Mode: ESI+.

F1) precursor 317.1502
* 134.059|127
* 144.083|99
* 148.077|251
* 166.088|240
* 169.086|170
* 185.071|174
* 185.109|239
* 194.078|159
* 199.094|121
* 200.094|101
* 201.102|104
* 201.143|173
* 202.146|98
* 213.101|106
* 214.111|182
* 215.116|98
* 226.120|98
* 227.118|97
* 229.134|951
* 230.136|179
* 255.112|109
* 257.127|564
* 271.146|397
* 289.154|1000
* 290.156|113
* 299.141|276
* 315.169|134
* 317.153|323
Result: Composition C17H21N2O4+; not identified further. A better scan would help confirm this. Retention time: 175 s.

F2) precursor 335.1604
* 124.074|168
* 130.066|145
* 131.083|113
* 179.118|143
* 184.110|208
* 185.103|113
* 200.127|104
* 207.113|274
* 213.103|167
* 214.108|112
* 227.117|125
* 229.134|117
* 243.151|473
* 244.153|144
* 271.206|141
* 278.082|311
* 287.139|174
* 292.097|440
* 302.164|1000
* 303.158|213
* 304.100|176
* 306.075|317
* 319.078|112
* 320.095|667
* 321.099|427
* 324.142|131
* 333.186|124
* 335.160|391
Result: Best ion formula, uncertain: C17H23N2O5+. This ion alone may not settle the call. Retention time: 176 s.

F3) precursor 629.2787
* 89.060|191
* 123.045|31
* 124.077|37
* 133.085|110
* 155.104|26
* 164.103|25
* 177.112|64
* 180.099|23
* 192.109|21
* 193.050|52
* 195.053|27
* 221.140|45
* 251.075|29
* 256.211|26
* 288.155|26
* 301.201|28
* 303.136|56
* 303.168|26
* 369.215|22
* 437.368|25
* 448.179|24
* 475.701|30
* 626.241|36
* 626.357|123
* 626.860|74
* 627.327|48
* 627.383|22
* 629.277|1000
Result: Best ion formula, uncertain: C28H46NaO14+. This ion alone may not settle the call. Retention time: 177 s.

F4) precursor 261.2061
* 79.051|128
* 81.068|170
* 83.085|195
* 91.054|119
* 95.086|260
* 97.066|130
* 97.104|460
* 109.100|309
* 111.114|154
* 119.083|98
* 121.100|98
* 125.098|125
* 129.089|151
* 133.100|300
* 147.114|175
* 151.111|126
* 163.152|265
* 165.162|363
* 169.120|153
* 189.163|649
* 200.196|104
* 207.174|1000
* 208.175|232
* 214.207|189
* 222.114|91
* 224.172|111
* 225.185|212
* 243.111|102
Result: Composition C14H29O4+; not identified further. Retention time: 180 s.

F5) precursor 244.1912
* 81.069|70 = C6H9+ (loss of C7H17NO3)
* 86.060|219 = C4H8NO+ (loss of C9H18O2)
* 87.041|44
* 94.946|48
* 95.085|176 = C7H11+ (loss of C6H15NO3)
* 100.072|63
* 102.092|52
* 107.088|45
* 109.099|54
* 117.073|94
* 155.973|45
* 156.103|54
* 158.070|46
* 161.134|63
* 170.188|45
* 180.163|59
* 180.180|48
* 184.151|55
* 185.178|85
* 198.184|636 = C12H24NO+ (loss of CH2O2)
* 200.781|50
* 208.178|60
* 210.066|66
* 218.977|45
* 224.953|52
* 226.177|398
* 231.100|68
* 244.191|1000 = precursor
Result: Likely formula C13H25NO3 ([M+H]+, ion C13H26NO3+). Retention time: 181 s.

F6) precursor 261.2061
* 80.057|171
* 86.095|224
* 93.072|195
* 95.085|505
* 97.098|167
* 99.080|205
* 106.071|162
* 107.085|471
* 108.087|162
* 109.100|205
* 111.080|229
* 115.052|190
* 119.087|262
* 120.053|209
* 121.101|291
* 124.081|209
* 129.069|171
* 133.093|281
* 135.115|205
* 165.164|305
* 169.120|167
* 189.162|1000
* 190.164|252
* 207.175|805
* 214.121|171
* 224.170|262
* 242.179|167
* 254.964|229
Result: Small ions: 99.080 C6H11O+. Retention time: 181 s.

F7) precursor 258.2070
* 79.054|58 = C6H7+ (loss of C8H21NO3)
* 81.069|88 = C6H9+ (loss of C8H19NO3)
* 90.055|32 = C3H8NO2+ (loss of C11H20O)
* 93.069|59 = C7H9+ (loss of C7H19NO3)
* 95.084|70 = C7H11+ (loss of C7H17NO3)
* 99.083|30
* 103.092|35
* 105.070|48 = C8H9+ (loss of C6H19NO3)
* 107.052|37
* 109.099|75
* 119.087|50
* 120.081|32 = C8H10N+ (loss of C6H18O3)
* 131.086|45
* 133.098|39
* 135.121|34
* 161.130|55
* 166.127|30
* 180.143|39
* 187.155|40
* 198.188|42
* 205.161|58
* 212.201|701 = C13H26NO+ (loss of CH2O2)
* 213.207|72
* 223.167|200
* 239.172|68
* 240.192|68
* 241.179|50 = C14H25O3+ (loss of NH3)
* 258.206|1000 = precursor
Result: Best ion formula, uncertain: C14H28NO3+. Retention time: 181 s.

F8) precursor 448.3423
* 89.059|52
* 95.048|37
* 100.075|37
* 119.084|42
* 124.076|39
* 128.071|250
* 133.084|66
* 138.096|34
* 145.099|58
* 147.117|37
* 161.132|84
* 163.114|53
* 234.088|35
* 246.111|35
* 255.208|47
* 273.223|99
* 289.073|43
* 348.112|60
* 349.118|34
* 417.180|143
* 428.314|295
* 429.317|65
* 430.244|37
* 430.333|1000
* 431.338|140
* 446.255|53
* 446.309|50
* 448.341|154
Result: Best ion formula, uncertain: C27H46NO4+. A better scan would help confirm this. Retention time: 182 s.

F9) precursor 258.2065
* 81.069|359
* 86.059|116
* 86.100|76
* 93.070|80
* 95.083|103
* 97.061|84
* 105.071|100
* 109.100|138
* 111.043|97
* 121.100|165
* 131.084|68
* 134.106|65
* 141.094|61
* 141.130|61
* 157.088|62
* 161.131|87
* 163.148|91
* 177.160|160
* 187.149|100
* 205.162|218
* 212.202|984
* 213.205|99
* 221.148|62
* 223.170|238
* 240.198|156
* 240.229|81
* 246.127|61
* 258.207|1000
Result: Small ions: 86.059 C4H8NO+, 81.069 C6H9+. Retention time: 183 s.

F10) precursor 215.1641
* 79.055|45 = C6H7+ (loss of C6H16O3)
* 81.069|223 = C6H9+ (loss of C6H14O3)
* 83.086|92
* 85.064|47 = C5H9O+ (loss of C7H14O2)
* 93.069|70 = C7H9+ (loss of C5H14O3)
* 95.085|342 = C7H11+ (loss of C5H12O3)
* 97.063|67
* 97.101|83 = C7H13+ (loss of C5H10O3)
* 105.066|32
* 109.100|59 = C8H13+ (loss of C4H10O3)
* 115.075|30
* 119.085|169 = C9H11+ (loss of C3H12O3)
* 121.101|86 = C9H13+ (loss of C3H10O3)
* 123.080|62
* 127.075|50 = C7H11O2+ (loss of C5H12O)
* 133.100|143 = C10H13+ (loss of C2H10O3)
* 135.117|226 = C10H15+ (loss of C2H8O3)
* 137.093|56
* 137.133|336 = C10H17+ (loss of C2H6O3)
* 141.052|28
* 151.153|43
* 155.143|59 = C10H19O+ (loss of C2H4O2)
* 161.132|787 = C12H17+ (loss of 3 H2O)
* 162.133|40
* 179.142|1000 = C12H19O+ (loss of 2 H2O)
* 180.147|102
* 197.153|69 = C12H21O2+ (loss of H2O)
* 198.183|33
Result: Likely formula C12H22O3 ([M+H]+, ion C12H23O3+). Retention time: 185 s.

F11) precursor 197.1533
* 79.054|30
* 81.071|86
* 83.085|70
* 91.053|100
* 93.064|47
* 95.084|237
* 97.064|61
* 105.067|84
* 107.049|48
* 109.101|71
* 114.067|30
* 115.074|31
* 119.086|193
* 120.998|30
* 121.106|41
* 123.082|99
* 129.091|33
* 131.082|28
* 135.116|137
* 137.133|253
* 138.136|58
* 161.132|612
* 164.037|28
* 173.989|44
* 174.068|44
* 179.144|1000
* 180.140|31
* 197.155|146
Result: Composition C12H21O2+; not identified further. A better scan would help confirm this. Retention time: 185 s.

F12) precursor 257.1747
* 79.055|93
* 81.032|91
* 81.073|53
* 93.069|135 = C7H9+ (loss of C7H16O4)
* 95.084|71
* 97.103|80
* 99.044|41 = C5H7O2+ (loss of C9H18O2)
* 117.069|72 = C9H9+ (loss of C5H16O4)
* 118.073|43
* 119.081|49
* 120.086|52
* 127.039|141 = C6H7O3+ (loss of C8H18O)
* 131.086|52 = C10H11+ (loss of C4H14O4)
* 135.118|91
* 141.091|62 = C8H13O2+ (loss of C6H12O2)
* 159.120|50
* 161.133|263
* 162.138|50
* 163.144|63
* 167.142|96 = C11H19O+ (loss of C3H6O3)
* 175.148|70 = C13H19+ (loss of CH6O4)
* 179.143|73 = C12H19O+ (loss of C2H6O3)
* 180.144|57
* 221.157|151
* 222.148|55
* 239.163|1000 = C14H23O3+ (loss of H2O)
* 240.166|88
* 240.194|82
Result: Likely formula C14H24O4 ([M+H]+, ion C14H25O4+). Retention time: 186 s.
Candidates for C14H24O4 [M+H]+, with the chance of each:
  COC1OC2(C)CCC3CC(C)(C)CCC31OO2: 0.15
  CCC1CCC23OOC(C)(CCC2C1)OC3OC: 0.13
  LMA-P1, CC1CCCCC2C(O)CCC(O)C2CC(=O)O1: 0.05
  other: 0.67

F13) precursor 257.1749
* 83.047|30
* 83.085|30
* 84.049|31
* 93.037|31
* 93.069|48 = C7H9+ (loss of C7H16O4)
* 95.084|89 = C7H11+ (loss of C7H14O4)
* 105.070|33
* 109.100|135 = C8H13+ (loss of C6H12O4)
* 119.086|50 = C9H11+ (loss of C5H14O4)
* 121.098|48
* 123.117|79 = C9H15+ (loss of C5H10O4)
* 125.060|46 = C7H9O2+ (loss of C7H16O2)
* 127.040|195
* 137.093|58
* 137.130|69
* 147.117|37
* 161.133|90
* 175.147|135 = C13H19+ (loss of CH6O4)
* 179.141|32
* 193.165|39
* 196.127|32
* 197.157|50
* 203.140|91
* 212.198|67
* 221.156|169
* 239.164|1000 = C14H23O3+ (loss of H2O)
* 240.167|50
* 257.172|39 = precursor
Result: Likely formula C14H24O4 ([M+H]+, ion C14H25O4+). Retention time: 186 s.

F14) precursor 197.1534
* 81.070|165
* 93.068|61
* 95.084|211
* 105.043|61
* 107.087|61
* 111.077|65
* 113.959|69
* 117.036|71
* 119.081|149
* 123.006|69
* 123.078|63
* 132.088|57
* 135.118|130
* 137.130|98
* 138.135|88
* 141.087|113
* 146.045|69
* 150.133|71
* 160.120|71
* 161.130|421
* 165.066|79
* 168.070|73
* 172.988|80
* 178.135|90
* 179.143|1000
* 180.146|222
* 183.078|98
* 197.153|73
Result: Composition C12H21O2+; not identified further. Retention time: 187 s.

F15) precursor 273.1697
* 81.069|107 = C6H9+ (loss of C8H16O5)
* 83.085|60 = C6H11+ (loss of C8H14O5)
* 93.069|153 = C7H9+ (loss of C7H16O5)
* 95.086|155
* 97.065|52 = C6H9O+ (loss of C8H16O4)
* 109.065|48 = C7H9O+ (loss of C7H16O4)
* 109.102|67
* 117.071|58
* 121.064|48 = C8H9O+ (loss of C6H16O4)
* 131.081|97
* 133.101|82 = C10H13+ (loss of C4H12O5)
* 135.116|234 = C10H15+ (loss of C4H10O5)
* 149.129|215
* 150.137|55
* 153.131|56
* 159.115|239 = C12H15+ (loss of C2H10O5)
* 173.132|87 = C13H17+ (loss of CH8O5)
* 177.130|155
* 195.138|1000 = C12H19O2+ (loss of C2H6O3)
* 212.093|52
* 213.148|943 = C12H21O3+ (loss of C2H4O2)
* 219.138|252
* 221.156|49
* 226.213|63
* 237.149|231 = C14H21O3+ (loss of 2 H2O)
* 255.160|211
* 256.154|54
* 273.172|61 = precursor
Result: Likely formula C14H24O5 ([M+H]+, ion C14H25O5+). Retention time: 188 s.
Candidates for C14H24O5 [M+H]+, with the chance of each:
  8-[5-(carboxymethyl)oxolan-2-yl]octanoic acid, O=C(O)CCCCCCCC1CCC(CC(=O)O)O1: 0.34
  other: 0.66

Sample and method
Organism: Homo sapiens
Mass spectrometer: maXis
Study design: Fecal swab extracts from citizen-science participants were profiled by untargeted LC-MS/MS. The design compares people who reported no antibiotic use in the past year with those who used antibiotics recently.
Material: feces (swab extract)
Extract: 90% ethanol
Method: RP C18 LC-MS/MS positive, maXis qTOF
Title: AMG 500 antibiotics 09222016
MassIVE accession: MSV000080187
